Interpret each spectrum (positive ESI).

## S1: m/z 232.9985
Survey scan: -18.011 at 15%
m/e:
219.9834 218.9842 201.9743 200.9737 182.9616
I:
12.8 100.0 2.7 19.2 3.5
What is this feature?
Reads as inorganic or metal-containing ion. (p = 0.80). Retention time: 63 s. Energy setting: 30.

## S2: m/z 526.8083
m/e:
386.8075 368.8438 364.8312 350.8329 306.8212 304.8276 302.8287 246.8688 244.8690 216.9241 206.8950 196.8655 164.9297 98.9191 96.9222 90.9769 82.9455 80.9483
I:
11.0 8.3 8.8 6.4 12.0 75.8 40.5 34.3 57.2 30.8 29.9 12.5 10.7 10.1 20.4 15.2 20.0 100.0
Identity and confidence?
Reads as inorganic or metal-containing ion. (p = 0.65). Retention time: 67 s. Energy setting: 30.

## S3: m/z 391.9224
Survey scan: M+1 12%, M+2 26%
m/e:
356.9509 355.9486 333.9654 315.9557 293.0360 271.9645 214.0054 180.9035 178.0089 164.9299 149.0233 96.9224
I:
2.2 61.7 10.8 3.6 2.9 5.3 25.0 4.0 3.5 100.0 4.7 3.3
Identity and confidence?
Reads as inorganic or metal-containing ion. (p = 0.65). Retention time: 76 s. Energy setting: 30.

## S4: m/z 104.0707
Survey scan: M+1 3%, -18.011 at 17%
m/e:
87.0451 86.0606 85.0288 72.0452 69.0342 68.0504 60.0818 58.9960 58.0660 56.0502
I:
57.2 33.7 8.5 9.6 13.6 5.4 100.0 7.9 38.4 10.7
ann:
[C4H7O2+ (NH3 lost)] [C4H8NO+ (H2O lost)] - [C3H6NO+ (CH4O lost)] [C4H5O+ (H2O + NH3 lost)] [C4H6N+ (2 H2O lost)] [C3H10N+ (CO2 lost)] - [C3H8N+ (CH2O2 lost)] [C3H6N+ (CH4O2 lost)]
Annotation?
Likely formula C4H9NO2 ([M+H]+, ion C4H10NO2+). (p = 0.86). Retention time: 86 s. Energy setting: 30.

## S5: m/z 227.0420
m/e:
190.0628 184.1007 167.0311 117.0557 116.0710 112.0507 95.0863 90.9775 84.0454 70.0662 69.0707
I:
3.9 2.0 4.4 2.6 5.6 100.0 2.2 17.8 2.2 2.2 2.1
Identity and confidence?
Tentative composition C7H12KN2O4+. This ion alone may not settle the call. Retention time: 97 s. Energy setting: 30.

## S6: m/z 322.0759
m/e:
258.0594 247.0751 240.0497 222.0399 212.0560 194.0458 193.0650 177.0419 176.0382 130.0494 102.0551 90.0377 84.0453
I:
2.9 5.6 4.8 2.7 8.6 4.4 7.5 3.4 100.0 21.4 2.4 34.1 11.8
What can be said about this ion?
Ion formula C11H16NO10+; adduct and structure open. A better scan would help confirm this. Much of the strong signal is not assigned to this ion. Retention time: 138 s. Energy setting: 30.

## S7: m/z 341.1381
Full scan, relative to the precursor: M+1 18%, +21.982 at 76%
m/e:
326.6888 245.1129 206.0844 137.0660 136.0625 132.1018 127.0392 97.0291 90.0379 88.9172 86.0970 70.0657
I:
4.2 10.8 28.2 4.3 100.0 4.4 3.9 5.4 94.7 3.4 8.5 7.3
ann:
- - [C8H16NO3S+] - [C5H6N5+] [C6H14NO2+] - [C5H5O2+] [C3H8NS+] - [C5H12N+] [C4H8N+]
Which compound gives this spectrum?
[M+H]+ of C13H20N6O3S; best candidate, uncertain: S-Adenosyl-3-thiopropylamine, NCCCSCC1OC(n2cnc3c(N)ncnc32)C(O)C1O. Class: 5'-deoxyribonucleosides. (p = 0.62). Retention time: 161 s. Energy setting: 30.
Candidates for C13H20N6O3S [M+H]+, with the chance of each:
  S-Adenosyl-3-thiopropylamine, NCCCSCC1OC(n2cnc3c(N)ncnc32)C(O)C1O: 62%
  other: 38%

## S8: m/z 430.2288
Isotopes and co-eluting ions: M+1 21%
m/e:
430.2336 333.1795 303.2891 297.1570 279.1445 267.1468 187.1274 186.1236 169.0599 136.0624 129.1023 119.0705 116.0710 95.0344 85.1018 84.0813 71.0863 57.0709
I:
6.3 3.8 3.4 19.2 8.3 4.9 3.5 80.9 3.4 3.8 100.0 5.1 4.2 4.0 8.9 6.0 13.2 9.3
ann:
[precursor] - - [C13H21N4O4+] [C12H23O7+] [C12H19N4O3+] - [C8H16N3O2+] - - [C6H13N2O+] [C5H11O3+] [C5H10NO2+] [C2H7O4+] [C6H13+] [C5H10N+] [C5H11+] [C4H9+]
Which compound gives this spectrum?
Likely formula C18H31N5O7 ([M+H]+, ion C18H32N5O7+). (p = 0.89). Retention time: 194 s. Energy setting: 30.
Candidates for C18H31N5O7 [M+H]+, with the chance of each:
  NCCCCC(NC(=O)CNC(=O)C(N)CCC(=O)O)C(=O)N1CCCC1C(=O)O (in silico): 7%
  NCCCCC(N)C(=O)NCC(=O)NC(CCC(=O)O)C(=O)N1CCCC1C(=O)O (in silico): 3%
  other: 90%

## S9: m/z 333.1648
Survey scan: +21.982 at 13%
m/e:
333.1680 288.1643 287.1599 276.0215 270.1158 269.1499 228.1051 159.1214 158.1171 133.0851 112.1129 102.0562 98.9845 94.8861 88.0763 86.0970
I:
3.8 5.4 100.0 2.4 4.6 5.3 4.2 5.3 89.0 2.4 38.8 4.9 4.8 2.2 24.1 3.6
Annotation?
Tentative composition C14H25N2O7+. This spectrum alone may not be enough to confirm it. Retention time: 270 s. Energy setting: 30.

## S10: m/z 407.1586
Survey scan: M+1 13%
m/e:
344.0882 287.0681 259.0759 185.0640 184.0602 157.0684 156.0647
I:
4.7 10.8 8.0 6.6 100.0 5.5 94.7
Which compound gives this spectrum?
Ranked ion formulas (unconfirmed): C15H27N4O7S+ 0.09. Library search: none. Retention time: 281 s. Energy setting: 30.

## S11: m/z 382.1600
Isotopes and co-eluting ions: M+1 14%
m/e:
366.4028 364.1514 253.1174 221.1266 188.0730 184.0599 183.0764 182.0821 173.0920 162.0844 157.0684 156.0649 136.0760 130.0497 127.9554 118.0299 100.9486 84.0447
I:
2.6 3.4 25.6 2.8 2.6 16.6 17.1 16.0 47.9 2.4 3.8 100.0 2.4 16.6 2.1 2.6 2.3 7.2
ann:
- - - - - - [C8H11N2O3+] [C9H12NO3+] [C7H13N2O3+] - - - - [C5H8NO3+] - - - [C4H6NO+]
What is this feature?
Likely formula C17H23N3O7 ([M+H]+, ion C17H24N3O7+). (p = 0.99). Retention time: 291 s. Energy setting: 30.

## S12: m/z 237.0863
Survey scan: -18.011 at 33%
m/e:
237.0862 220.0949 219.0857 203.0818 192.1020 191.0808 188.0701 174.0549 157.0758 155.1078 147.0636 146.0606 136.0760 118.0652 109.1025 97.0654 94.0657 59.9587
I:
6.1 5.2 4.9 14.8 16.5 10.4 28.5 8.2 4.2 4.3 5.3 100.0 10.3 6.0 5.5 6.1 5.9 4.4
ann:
[precursor] - - - - - - [C10H8NO2+ (CH5NO2 lost)] [C10H9N2+ (CH4O4 lost)] - - [C9H8NO+ (C2H5NO3 lost)] [C8H10NO+] [C8H8N+] [C8H13+] [C6H9O+] [C6H8N+] -
What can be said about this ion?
Tentative composition C11H13N2O4+. This spectrum alone may not be enough to confirm it. (p = 0.66). Retention time: 313 s. Energy setting: 30.
Candidates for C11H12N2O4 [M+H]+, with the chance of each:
  O=C(O)C1CC2(OO)c3ccccc3NC2N1: 14%
  NC(CC12OOC1Nc1ccccc12)C(=O)O: 7%
  Formylkynurenine, NC(CC(=O)c1ccccc1NC=O)C(=O)O: 5%
  O=C(O)C1CC2c3ccccc3N(O)C2(O)N1: 4%
  2-amino-3-[(3S)-3-hydroperoxyindol-3-yl]propanoic acid, NC(CC1(OO)C=Nc2ccccc21)C(=O)O: 4%
  other: 66%

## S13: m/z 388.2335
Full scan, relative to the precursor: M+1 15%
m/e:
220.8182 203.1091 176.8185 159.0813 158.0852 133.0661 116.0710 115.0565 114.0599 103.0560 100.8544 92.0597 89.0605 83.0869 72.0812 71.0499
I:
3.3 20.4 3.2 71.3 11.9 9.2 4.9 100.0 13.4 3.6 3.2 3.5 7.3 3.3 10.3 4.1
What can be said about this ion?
Small ions: 89.0605 C4H9O2+, 72.0812 C4H10N+. Formula: undetermined. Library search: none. Retention time: 415 s. Energy setting: 30.

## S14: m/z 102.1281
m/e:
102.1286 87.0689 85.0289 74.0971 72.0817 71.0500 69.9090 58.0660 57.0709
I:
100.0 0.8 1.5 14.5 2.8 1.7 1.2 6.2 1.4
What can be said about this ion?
Neutral losses: C2H4 to 74.0971. Small ions: 74.0971 C4H12N+. Formula: undetermined. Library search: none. Retention time: 489 s. Energy setting: 30.

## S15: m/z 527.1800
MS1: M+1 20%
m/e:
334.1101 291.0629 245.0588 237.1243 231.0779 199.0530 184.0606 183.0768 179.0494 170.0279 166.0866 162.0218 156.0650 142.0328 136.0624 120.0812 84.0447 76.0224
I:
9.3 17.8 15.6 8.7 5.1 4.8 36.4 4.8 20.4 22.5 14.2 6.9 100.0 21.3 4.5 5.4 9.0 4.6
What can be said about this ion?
Small ions: 120.0812 C8H10N+, 84.0447 C4H6NO+. Formula: undetermined. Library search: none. Retention time: 489 s. Energy setting: 30.

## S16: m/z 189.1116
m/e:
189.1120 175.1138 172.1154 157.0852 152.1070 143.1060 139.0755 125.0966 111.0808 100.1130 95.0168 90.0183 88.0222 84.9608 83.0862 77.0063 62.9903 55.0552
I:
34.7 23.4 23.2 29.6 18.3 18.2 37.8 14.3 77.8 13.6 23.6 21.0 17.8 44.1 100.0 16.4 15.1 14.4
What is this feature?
Neutral losses: CH2O2 to 143.1060, CH2O2 + H2O to 125.0966. Small ions: 125.0966 C8H13O+, 111.0808 C7H11O+, 83.0862 C6H11+. Formula: undetermined. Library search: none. Retention time: 508 s. Energy setting: 30.

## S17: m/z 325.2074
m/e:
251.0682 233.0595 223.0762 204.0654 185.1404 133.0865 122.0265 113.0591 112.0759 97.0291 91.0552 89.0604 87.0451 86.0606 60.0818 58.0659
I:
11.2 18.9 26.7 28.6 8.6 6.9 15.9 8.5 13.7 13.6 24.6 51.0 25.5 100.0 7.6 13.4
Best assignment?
Small ions: 112.0759 C6H10NO+, 97.0291 C5H5O2+, 89.0604 C4H9O2+, 86.0606 C4H8NO+. Often a marker: 89.0604 (polyethylene glycol unit); isomers are possible. Formula: undetermined. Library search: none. Retention time: 514 s. Energy setting: 30.

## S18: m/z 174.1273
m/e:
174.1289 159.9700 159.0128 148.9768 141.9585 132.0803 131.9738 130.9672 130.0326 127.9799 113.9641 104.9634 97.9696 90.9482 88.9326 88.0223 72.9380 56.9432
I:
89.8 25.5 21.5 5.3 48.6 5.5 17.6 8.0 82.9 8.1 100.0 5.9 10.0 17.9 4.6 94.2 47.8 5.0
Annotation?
Ion formula C12H16N+; adduct and structure open. This ion alone may not settle the call. Much of the strong signal is not assigned to this ion. The spectrum may be mixed. Retention time: 624 s. Energy setting: 30.

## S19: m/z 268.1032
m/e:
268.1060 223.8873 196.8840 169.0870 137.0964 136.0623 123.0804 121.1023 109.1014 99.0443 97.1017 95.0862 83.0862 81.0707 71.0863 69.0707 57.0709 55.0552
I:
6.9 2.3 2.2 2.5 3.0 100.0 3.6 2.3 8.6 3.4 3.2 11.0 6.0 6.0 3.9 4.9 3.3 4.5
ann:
[precursor] - - - - [C5H6N5+] - - - - - [C7H11+] [C6H11+] [C6H9+] - [C5H9+] - [C4H7+]
Annotation?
[M+H]+ of C10H13N5O4; probably Adenosine, Nc1ncnc2c1ncn2C1OC(CO)C(O)C1O or a near isomer. Class: Purine nucleosides. (p = 0.78). Retention time: 668 s. Energy setting: 30.
Candidates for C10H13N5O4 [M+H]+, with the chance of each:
  Adenosine, Nc1ncnc2c1ncn2C1OC(CO)C(O)C1O: 39%
  other: 61%

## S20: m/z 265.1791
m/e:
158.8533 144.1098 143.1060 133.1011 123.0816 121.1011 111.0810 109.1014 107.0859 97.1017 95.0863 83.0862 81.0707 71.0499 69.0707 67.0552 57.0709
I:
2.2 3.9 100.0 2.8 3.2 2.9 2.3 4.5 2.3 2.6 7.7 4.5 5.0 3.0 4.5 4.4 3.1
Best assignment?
Likely formula C16H24O3 ([M+H]+, ion C16H25O3+). Retention time: 709 s. Energy setting: 30.

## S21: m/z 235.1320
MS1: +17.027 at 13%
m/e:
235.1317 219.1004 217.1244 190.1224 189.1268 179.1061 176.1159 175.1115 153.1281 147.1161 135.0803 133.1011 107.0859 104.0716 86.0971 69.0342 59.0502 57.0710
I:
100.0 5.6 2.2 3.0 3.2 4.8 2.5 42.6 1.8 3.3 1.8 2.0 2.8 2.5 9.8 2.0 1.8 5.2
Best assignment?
Neutral losses: C2H4O2 to 175.1115. Small ions: 107.0859 C8H11+, 86.0971 C5H12N+. Often a marker: 86.0971 (leucine or isoleucine immonium); isomers are possible. Formula: undetermined. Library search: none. Retention time: 720 s. Energy setting: 30.

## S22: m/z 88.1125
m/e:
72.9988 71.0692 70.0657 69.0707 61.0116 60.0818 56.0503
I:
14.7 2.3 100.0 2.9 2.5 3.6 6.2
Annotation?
Formula: undetermined. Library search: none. Retention time: 760 s. Energy setting: 30.

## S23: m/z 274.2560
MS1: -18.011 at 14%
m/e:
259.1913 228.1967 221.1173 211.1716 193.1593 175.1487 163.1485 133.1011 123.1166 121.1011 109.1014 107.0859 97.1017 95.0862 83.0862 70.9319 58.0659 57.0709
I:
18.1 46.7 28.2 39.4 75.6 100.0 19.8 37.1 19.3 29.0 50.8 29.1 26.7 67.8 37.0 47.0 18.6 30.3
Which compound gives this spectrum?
Formula: undetermined. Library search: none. Retention time: 785 s. Energy setting: 30.

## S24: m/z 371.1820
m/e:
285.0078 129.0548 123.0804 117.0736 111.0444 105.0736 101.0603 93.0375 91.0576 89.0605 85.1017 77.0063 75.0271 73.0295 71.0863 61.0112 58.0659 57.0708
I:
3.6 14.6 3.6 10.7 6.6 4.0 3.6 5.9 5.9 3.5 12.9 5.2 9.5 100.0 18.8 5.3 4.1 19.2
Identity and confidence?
Small ions: 129.0548 C6H9O3+, 111.0444 C6H7O2+, 85.1017 C6H13+, 71.0863 C5H11+. Formula: undetermined. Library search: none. Retention time: 832 s. Energy setting: 30.

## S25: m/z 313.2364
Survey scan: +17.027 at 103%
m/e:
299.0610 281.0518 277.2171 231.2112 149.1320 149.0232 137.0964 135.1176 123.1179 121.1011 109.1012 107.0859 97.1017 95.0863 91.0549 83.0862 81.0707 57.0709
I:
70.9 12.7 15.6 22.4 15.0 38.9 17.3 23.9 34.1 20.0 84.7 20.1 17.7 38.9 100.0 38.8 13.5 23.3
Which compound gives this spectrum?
Neutral losses: 2 H2O to 277.2171. Small ions: 137.0964 C9H13O+, 135.1176 C10H15+, 121.1011 C9H13+, 109.1012 C8H13+, 107.0859 C8H11+, 97.1017 C7H13+, 95.0863 C7H11+, 91.0549 C7H7+, 83.0862 C6H11+, 81.0707 C6H9+. Often a marker: 91.0549 (benzyl or tropylium); isomers are possible. Formula: undetermined. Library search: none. Retention time: 855 s. Energy setting: 30.

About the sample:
Organism: Homo sapiens
Mass spectrometer: Agilent 6545 QTOF
This injection: strain: MDA-MB-231; material: breast cancer cells; genotype: control (empty vector); extract: 80% methanol; chromatography: Reversed phase; Agilent InfityLab Poroshell 120 SB-C18 (100 x 2.1mm, 2.7um)
Dataset: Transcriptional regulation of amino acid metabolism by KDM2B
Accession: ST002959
